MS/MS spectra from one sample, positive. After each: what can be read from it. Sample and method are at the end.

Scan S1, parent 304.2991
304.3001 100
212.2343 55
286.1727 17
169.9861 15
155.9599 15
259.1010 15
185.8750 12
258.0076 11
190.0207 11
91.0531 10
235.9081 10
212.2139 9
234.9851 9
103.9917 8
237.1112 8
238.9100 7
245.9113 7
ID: The ion is C21H38N+. Much of the strong signal is not assigned to this ion. RT = 14.4 min

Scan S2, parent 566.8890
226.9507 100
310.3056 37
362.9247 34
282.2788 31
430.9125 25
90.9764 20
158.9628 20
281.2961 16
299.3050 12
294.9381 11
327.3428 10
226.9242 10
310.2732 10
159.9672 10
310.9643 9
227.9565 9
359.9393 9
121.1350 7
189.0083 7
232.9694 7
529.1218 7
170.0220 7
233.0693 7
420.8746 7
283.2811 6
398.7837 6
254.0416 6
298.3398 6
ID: Reads as inorganic or metal-containing ion. This scan alone may not settle the call. RT = 14.4 min

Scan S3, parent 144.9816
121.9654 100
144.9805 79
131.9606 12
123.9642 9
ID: Reads as inorganic or metal-containing ion. RT = 14.5 min

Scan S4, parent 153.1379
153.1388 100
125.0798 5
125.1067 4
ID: The ion is C9H17N2+. This scan alone may not settle the call. RT = 14.5 min

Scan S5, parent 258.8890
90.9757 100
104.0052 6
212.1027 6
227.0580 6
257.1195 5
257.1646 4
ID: Reads as inorganic or metal-containing ion. RT = 14.5 min

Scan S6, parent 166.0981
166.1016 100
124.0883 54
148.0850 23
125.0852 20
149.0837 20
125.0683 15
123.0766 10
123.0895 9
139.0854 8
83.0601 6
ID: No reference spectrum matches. No confident formula. Neutral losses: C2H2O to 124.0883. RT = 14.5 min

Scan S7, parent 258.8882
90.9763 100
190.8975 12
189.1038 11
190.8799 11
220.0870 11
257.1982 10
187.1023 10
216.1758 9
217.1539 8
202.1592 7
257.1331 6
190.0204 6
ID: Likely salt cluster ion: CH5O4Cl2Na3K+. This scan alone may not settle the call. RT = 14.5 min

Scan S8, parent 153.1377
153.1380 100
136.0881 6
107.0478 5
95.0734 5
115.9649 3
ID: Tentative composition C9H17N2+. This scan alone may not settle the call. RT = 14.5 min

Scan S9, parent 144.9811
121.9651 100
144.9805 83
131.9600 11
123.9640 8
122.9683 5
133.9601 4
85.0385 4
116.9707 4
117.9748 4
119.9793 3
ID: Reads as inorganic or metal-containing ion. RT = 14.5 min

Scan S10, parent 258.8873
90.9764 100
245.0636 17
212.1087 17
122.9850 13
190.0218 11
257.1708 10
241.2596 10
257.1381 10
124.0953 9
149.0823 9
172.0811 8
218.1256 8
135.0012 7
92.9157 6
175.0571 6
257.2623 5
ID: Likely salt cluster ion: CH5O4Cl2Na3K+. This scan alone may not settle the call. RT = 14.5 min

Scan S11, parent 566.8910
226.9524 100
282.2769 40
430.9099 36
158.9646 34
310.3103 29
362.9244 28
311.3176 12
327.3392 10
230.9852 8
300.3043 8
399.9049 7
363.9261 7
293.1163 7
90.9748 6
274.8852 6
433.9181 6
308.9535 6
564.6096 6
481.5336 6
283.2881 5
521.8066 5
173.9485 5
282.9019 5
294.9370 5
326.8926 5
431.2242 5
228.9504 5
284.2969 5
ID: Reads as inorganic or metal-containing ion. This scan alone may not settle the call. RT = 14.5 min

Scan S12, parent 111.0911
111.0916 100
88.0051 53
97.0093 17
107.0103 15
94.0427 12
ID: Tentative composition C6H11N2+. This scan alone may not settle the call. RT = 14.5 min

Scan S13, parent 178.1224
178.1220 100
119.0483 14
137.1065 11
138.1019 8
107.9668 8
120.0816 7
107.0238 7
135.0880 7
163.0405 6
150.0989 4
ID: Tentative composition C11H16NO+. RT = 14.5 min

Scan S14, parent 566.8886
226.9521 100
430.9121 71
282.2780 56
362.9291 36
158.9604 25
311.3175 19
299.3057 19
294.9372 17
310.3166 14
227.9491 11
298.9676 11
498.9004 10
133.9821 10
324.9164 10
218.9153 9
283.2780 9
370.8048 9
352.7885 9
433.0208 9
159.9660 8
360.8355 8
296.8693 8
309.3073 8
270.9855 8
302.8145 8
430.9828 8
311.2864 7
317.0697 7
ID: Reads as inorganic or metal-containing ion. This scan alone may not settle the call. RT = 14.5 min

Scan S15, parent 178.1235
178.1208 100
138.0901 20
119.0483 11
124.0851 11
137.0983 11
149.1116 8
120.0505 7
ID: Tentative composition C11H16NO+. This scan alone may not settle the call. RT = 14.5 min

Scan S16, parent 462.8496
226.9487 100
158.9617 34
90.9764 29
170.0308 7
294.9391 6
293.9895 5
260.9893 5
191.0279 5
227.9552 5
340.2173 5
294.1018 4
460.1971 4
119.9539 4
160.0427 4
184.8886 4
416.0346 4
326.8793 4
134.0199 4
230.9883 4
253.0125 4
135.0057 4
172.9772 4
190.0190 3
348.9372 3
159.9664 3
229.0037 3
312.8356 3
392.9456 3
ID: Reads as inorganic or metal-containing ion. RT = 14.5 min

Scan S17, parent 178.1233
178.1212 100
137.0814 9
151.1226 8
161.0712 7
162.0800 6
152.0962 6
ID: The ion is C11H16NO+. This scan alone may not settle the call. RT = 14.6 min

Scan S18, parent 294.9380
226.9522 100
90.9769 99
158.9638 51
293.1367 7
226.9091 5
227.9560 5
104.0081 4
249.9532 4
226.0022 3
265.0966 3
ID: Reads as inorganic or metal-containing ion. RT = 14.6 min

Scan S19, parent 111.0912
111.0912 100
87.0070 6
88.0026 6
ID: Tentative composition C6H11N2+. This scan alone may not settle the call. RT = 14.6 min

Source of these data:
Instrument: maXis
Sample metadata: run type: blank
Title: CalTech murine model autism study
Repository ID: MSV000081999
